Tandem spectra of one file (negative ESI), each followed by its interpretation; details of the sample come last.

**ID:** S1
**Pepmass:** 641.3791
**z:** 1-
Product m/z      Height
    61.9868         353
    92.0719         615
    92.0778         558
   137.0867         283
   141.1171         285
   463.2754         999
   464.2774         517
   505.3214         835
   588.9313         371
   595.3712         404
Neutral losses: CH2O2 to 595.3712. No formula scored well. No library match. Elutes at 12.2 min. CE 24.

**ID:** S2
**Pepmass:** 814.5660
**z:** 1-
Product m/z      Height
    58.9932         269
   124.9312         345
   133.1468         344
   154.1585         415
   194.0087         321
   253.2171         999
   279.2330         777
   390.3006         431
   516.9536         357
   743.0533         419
Likely formula C42H78NO8P ([M+CH3COO]-, ion C44H81NO10P-). This scan alone may not settle the call. Elutes at 12.2 min. CE 24.
Annotated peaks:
- 253.2171 = C16H29O2-
- 279.2330 = C18H31O2-
- 390.3006 = C24H40NO3-

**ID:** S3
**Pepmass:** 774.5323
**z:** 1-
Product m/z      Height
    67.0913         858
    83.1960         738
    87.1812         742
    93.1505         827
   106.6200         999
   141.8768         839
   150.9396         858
Composition C41H77NO10P-; not identified further. This scan alone may not settle the call. Much of the strong signal is not assigned to this ion. Elutes at 12.6 min. CE 24.

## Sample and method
Organism: Homo sapiens
Acquired on: Thermo Q Exactive Orbitrap
Material: cultured cells
Strain: mobilized peripheral blood CD34+ cells
This injection: group: mPB-CD34+; chromatography: Reversed phase; ACQUITY UPLC HSS T3 (150 x 2.1mm,1.8um)
Dataset: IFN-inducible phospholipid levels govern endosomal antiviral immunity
